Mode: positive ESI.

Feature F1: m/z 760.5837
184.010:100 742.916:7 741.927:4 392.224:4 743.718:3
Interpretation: Composition C42H83NO8P+; not identified further. This scan alone may not settle the call. RT 71.8 min.

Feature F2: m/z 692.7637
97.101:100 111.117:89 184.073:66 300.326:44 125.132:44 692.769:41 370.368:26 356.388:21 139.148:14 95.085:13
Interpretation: Fragments with one fitting formula: 139.148 C10H19+, 125.132 C9H17+, 111.117 C8H15+, 97.101 C7H13+, 95.085 C7H11+. RT 71.2 min.

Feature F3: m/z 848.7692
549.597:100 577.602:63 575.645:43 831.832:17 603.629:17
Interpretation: Composition C53H102NO6+; not identified further. This scan alone may not settle the call. RT 70.6 min.

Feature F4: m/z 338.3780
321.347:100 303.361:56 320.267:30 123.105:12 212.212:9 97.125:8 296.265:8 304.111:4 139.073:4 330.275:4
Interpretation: Ion formula probably C23H48N+. This scan alone may not settle the call. RT 72.5 min.

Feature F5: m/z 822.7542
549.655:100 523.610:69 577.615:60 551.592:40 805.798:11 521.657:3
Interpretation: Composition C51H100NO6+; not identified further. This scan alone may not settle the call. RT 70.5 min.

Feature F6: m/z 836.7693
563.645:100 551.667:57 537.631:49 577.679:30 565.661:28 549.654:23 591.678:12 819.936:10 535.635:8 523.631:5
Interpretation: Ion formula probably C52H102NO6+. RT 71.0 min.

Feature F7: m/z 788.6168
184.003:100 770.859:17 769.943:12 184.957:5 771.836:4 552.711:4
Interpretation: Ion formula probably C44H87NO8P+. RT 71.2 min.

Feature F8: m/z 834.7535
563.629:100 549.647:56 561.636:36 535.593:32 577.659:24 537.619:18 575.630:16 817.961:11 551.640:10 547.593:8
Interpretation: Ion formula probably C52H100NO6+. RT 70.4 min.

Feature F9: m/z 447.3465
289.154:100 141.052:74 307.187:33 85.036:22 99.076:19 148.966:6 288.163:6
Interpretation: Ion formula probably C28H47O4+. Much of the strong signal is not assigned to this ion. RT 72.1 min.

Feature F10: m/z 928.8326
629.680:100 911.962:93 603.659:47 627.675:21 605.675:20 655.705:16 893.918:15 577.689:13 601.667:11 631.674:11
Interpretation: Ion formula probably C59H110NO6+. RT 71.6 min.

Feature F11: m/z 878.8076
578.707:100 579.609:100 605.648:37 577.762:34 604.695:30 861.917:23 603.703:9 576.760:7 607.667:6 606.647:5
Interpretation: Ion formula probably C55H106NO6+. What was isolated is the M+2 isotope of that ion. RT 71.4 min.

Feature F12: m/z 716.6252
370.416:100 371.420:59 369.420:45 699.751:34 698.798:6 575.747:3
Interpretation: Ion formula probably C49H80NO2+. What was isolated is the M+2 isotope of that ion. RT 71.9 min.

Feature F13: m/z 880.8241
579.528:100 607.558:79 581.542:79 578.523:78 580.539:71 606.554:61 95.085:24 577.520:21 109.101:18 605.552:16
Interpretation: Composition C55H108NO6+; not identified further. What was isolated is the M+2 isotope of that ion. RT 72.1 min.

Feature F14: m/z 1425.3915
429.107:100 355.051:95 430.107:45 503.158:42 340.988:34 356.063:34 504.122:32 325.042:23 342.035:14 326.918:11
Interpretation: Reads as siloxane background ion. This scan alone may not settle the call. Confidence 0.93. RT 70.9 min.

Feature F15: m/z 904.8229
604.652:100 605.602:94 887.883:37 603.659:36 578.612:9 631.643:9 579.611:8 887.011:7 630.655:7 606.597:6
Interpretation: Ion formula probably C57H108NO6+. What was isolated is the M+2 isotope of that ion. RT 71.5 min.

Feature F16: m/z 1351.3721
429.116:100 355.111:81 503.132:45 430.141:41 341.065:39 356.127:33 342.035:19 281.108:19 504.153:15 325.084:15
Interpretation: Reads as siloxane background ion. This scan alone may not settle the call. Confidence 0.93. RT 70.5 min.

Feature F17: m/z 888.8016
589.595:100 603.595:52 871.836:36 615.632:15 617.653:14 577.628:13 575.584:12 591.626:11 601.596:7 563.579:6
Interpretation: Ion formula probably C56H106NO6+. RT 71.1 min.

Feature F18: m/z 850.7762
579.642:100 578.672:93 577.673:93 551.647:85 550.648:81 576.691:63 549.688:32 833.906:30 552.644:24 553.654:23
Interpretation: Ion formula probably C53H102NO6+. What was isolated is the M+2 isotope of that ion. RT 70.7 min.

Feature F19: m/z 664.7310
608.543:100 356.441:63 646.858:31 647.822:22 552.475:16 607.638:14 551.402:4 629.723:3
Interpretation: Reads as inorganic or metal-containing ion. Confidence 0.65. RT 71.8 min.

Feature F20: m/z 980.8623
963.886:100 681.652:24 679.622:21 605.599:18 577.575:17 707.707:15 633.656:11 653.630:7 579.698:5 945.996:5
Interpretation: Ion formula probably C63H114NO6+. RT 72.0 min.

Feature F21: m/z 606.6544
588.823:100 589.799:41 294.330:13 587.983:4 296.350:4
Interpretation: Reads as inorganic or metal-containing ion. Confidence 0.80. RT 72.3 min.

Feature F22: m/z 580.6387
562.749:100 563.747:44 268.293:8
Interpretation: Reads as inorganic or metal-containing ion. This scan alone may not settle the call. Confidence 0.78. RT 72.1 min.

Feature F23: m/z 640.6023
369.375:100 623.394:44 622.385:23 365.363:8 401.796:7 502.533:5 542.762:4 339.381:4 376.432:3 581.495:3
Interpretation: Ion formula probably C43H78NO2+. This scan alone may not settle the call. RT 72.6 min.

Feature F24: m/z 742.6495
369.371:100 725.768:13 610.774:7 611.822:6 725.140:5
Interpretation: Probably CE 24:6, C51H80O2, as [M+NH4]+. This scan alone may not settle the call. Confidence 0.73. RT 72.5 min.
Fragment ions: 369.371: C24H49O2+

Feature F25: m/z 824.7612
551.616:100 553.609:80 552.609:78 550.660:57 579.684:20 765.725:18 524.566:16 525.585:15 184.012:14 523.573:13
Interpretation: Ion formula probably C51H100NO6+. What was isolated is the M+2 isotope of that ion. RT 70.8 min.

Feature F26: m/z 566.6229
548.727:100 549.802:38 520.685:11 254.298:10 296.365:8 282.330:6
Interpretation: Composition C38H80NO+; not identified further. This scan alone may not settle the call. RT 70.7 min.

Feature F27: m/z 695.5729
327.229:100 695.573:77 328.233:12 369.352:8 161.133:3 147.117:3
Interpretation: Probably CE 20:4, C47H76O2, as [M+Na]+. Confidence 0.80. RT 72.2 min.
Fragment ions: 695.573: C47H76NaO2+ precursor; 369.352: C27H45+; 327.229: C20H32NaO2+

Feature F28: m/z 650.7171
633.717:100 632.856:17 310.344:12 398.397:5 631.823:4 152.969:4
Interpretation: Reads as inorganic or metal-containing ion. This scan alone may not settle the call. Confidence 0.76. RT 70.2 min.

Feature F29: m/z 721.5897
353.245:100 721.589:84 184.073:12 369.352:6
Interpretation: A weak lead: CE 22:5, C49H78O2, [M+Na]+. Confidence 0.66. RT 72.5 min.
Fragment ions: 721.589: C49H78NaO2+ precursor; 369.352: C27H45+; 353.245: C22H34NaO2+

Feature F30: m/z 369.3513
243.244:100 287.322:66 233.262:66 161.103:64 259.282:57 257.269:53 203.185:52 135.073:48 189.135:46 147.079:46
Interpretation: Composition C27H45+; not identified further. This scan alone may not settle the call. Much of the strong signal is not assigned to this ion. RT 72.4 min.

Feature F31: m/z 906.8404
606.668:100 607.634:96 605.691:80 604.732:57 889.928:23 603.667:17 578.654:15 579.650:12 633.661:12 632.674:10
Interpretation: Ion formula probably C57H110NO6+. What was isolated is the M+2 isotope of that ion. RT 72.1 min.

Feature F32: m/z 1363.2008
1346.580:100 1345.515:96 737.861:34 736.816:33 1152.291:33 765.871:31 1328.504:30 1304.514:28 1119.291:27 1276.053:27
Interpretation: Ion formula probably C94H156NO4+. This ion alone may not settle the call. Much of the strong signal is not assigned to this ion. RT 72.3 min.

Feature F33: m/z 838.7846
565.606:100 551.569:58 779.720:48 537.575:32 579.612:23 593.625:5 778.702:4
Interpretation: Composition C52H104NO6+; not identified further. This scan alone may not settle the call. RT 71.8 min.

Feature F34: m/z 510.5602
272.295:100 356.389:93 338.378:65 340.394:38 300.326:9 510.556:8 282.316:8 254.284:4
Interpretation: C34H72NO+; most likely C34H72NO as [M]+. No structure assigned. Confidence 0.77. RT 71.5 min.
Fragment ions: 510.556: C34H72NO+ precursor; 356.389: C23H50NO+; 340.394: C23H50N+; 338.378: C23H48N+; 300.326: C19H42NO+; 282.316: C19H40N+; 272.295: C17H38NO+
Ranked candidates for C34H72NO [M]+: CCCCCCCCCCCCCCCCC[N+](CCO)(CCCC)CCCCCCCCCCC (in silico) 0.14; other 0.86

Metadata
Organism: Homo sapiens
MS platform: LTQ Orbitrap Velos
Study design: Primary human lung fibroblasts were infected with recombinant MERS coronavirus (icMERS-CoV) or mock-infected, and cells were collected over a 0 to 48 h time course for lipidomics. The design compares infected with time-matched mock cells, with five replicates per condition.
Time: 36 h
Treatment: icMERS-CoV infection
Material: primary lung fibroblasts
Method: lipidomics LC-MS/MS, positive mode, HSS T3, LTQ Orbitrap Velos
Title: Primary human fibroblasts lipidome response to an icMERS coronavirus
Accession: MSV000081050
